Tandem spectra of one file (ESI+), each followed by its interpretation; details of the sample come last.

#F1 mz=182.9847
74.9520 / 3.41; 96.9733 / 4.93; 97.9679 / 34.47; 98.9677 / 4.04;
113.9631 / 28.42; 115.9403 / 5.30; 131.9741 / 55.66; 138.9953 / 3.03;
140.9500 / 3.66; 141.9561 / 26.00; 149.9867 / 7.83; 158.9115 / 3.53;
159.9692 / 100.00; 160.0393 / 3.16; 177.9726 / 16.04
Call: Likely inorganic or metal-containing ion. Eluted at 63 s.

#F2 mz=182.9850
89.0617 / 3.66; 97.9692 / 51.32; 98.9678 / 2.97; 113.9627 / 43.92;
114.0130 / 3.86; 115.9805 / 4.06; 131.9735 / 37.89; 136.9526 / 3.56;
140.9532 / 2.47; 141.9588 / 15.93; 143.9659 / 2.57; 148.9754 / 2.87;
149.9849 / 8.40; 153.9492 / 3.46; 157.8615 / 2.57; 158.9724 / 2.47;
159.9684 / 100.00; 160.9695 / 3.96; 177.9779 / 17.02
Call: Likely inorganic or metal-containing ion. Eluted at 65 s.

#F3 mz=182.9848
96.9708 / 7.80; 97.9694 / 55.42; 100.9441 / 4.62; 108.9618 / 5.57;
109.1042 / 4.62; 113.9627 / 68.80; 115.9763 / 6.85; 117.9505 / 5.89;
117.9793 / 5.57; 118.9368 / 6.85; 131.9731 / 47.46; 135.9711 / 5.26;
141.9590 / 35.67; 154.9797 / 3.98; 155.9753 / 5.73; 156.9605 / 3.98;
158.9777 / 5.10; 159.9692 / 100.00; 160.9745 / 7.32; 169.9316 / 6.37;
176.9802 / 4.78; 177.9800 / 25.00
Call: Likely inorganic or metal-containing ion. Eluted at 66 s.

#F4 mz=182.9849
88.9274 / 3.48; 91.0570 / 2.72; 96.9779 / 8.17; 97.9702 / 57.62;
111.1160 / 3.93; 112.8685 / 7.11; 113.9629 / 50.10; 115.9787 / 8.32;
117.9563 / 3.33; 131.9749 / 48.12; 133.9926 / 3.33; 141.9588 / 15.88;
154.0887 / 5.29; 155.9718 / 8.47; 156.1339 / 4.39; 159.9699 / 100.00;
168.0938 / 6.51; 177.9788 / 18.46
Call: Likely inorganic or metal-containing ion. Eluted at 67 s.

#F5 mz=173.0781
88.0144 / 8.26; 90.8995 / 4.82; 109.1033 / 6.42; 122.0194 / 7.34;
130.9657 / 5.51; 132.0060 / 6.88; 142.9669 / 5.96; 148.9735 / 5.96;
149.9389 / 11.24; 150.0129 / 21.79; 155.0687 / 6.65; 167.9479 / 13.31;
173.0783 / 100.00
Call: Ion formula probably C6H14NaO4+. This ion alone may not settle the call. Eluted at 71 s.

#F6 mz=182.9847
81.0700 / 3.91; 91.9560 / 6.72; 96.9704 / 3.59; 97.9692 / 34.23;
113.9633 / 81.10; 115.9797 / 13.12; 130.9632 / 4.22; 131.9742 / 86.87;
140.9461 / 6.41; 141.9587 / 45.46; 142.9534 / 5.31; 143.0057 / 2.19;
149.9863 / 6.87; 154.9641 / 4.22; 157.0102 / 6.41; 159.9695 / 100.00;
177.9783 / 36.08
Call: Likely inorganic or metal-containing ion. Eluted at 72 s.

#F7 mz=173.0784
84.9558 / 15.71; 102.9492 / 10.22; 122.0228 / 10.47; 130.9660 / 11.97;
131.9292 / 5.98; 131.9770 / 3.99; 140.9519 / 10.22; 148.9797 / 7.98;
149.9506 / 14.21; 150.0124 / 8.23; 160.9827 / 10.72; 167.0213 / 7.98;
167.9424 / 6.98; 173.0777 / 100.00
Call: Ion formula probably C6H14NaO4+. This ion alone may not settle the call. Eluted at 73 s.

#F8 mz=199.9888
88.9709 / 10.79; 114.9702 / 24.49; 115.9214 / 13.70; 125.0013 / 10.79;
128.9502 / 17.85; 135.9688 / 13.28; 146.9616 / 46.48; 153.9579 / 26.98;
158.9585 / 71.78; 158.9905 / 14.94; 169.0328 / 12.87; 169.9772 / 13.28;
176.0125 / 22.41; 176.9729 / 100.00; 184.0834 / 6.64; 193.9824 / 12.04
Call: Likely inorganic or metal-containing ion. Eluted at 73 s.

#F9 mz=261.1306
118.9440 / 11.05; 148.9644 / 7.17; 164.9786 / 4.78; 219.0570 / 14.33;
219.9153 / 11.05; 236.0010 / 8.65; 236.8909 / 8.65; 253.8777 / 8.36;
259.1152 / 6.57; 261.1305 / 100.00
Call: Ion formula probably C10H22NaO6+. This ion alone may not settle the call. Eluted at 77 s.

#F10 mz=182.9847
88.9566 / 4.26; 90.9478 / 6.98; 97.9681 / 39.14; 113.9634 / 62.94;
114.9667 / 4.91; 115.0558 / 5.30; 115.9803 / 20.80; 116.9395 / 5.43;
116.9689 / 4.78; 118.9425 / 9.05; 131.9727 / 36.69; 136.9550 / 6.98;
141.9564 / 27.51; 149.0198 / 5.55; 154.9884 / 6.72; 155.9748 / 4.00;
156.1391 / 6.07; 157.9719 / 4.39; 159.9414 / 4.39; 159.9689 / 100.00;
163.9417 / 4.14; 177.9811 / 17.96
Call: Likely inorganic or metal-containing ion. Eluted at 79 s.

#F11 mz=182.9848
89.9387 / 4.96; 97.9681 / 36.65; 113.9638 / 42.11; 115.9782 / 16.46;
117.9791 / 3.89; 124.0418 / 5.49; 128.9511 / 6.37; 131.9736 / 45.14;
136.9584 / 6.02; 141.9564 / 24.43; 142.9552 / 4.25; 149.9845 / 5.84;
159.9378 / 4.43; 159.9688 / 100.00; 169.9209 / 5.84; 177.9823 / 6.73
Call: Likely inorganic or metal-containing ion. Eluted at 81 s.

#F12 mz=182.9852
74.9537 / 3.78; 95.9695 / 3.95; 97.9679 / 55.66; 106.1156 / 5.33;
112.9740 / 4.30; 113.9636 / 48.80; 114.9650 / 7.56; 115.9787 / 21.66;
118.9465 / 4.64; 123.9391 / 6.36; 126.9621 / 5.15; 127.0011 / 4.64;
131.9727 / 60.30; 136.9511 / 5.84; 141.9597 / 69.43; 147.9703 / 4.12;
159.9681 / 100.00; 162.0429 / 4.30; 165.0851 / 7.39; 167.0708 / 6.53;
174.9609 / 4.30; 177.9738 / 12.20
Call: Likely inorganic or metal-containing ion. Eluted at 84 s.

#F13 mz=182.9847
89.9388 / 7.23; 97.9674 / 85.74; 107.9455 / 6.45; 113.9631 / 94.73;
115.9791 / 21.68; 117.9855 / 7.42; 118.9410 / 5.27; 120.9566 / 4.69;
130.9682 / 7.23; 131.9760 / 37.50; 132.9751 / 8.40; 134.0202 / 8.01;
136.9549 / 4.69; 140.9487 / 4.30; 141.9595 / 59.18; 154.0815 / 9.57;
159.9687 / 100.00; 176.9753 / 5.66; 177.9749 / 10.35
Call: Likely inorganic or metal-containing ion. Eluted at 84 s.

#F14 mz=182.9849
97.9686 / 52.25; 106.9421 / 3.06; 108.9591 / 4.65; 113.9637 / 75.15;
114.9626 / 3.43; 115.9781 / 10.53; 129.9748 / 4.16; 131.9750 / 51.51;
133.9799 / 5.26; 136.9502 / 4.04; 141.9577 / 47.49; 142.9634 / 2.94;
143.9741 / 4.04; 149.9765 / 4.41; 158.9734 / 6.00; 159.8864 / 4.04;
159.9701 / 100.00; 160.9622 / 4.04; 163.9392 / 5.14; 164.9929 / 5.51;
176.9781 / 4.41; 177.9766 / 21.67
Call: Likely inorganic or metal-containing ion. Eluted at 89 s.

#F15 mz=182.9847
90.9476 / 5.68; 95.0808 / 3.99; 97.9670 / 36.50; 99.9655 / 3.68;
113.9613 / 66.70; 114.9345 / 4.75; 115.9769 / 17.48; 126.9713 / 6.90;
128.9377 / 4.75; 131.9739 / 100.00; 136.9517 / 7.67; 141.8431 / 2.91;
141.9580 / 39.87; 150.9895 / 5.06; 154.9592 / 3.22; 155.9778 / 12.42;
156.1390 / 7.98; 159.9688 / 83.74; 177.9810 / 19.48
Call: Likely inorganic or metal-containing ion. Eluted at 93 s.

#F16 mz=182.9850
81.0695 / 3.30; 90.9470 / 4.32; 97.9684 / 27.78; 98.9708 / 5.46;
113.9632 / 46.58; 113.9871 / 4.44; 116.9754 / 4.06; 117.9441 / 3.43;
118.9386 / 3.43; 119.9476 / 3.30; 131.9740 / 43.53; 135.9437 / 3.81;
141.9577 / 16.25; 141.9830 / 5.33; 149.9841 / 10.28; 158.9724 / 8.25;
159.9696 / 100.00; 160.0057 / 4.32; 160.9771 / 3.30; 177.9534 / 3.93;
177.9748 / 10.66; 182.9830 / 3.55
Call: Likely inorganic or metal-containing ion. Eluted at 94 s.

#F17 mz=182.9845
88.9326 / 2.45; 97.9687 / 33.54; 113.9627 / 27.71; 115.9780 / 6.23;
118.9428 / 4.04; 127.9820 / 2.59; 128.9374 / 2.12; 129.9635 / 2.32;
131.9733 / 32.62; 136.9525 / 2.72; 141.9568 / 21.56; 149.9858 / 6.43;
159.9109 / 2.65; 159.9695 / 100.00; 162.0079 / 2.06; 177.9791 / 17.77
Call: Likely inorganic or metal-containing ion. Eluted at 96 s.

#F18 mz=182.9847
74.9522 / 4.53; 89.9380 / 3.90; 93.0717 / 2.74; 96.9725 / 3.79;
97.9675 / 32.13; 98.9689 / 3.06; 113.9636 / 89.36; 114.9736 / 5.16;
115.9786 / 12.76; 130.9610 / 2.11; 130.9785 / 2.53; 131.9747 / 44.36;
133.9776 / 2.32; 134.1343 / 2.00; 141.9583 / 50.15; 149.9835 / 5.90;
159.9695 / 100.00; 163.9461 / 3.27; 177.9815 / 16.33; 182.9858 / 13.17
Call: Likely inorganic or metal-containing ion. Eluted at 97 s.

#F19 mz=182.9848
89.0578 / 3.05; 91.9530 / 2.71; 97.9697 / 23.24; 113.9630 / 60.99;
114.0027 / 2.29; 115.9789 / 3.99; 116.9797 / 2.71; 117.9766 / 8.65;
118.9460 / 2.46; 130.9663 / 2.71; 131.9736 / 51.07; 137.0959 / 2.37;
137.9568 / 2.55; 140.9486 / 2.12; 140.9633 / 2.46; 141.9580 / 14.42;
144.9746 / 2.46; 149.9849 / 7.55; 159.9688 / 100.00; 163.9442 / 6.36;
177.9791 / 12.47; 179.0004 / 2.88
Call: Likely inorganic or metal-containing ion. Eluted at 98 s.

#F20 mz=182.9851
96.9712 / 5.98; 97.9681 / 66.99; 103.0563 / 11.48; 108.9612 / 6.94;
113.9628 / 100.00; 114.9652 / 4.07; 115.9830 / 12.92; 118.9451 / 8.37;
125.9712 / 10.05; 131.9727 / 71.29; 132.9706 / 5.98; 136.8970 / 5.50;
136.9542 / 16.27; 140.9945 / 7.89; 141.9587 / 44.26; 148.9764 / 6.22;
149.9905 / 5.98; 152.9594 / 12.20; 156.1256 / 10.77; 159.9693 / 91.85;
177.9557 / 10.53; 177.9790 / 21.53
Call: Likely inorganic or metal-containing ion. Eluted at 100 s.

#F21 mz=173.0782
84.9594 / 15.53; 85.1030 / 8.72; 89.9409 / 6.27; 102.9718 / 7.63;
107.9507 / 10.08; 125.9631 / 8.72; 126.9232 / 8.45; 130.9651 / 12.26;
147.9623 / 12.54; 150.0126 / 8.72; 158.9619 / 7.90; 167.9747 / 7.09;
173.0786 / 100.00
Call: Ion formula probably C6H14NaO4+. This ion alone may not settle the call. Eluted at 106 s.

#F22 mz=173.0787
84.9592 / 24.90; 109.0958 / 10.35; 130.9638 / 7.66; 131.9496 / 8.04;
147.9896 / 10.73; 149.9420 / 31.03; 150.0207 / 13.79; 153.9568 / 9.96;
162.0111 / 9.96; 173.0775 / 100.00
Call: Ion formula probably C6H14NaO4+. This ion alone may not settle the call. Eluted at 107 s.

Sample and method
Acquired on: maXis
Sample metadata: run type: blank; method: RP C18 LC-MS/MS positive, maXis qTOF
Data set: AMG 500 antibiotics 09222016
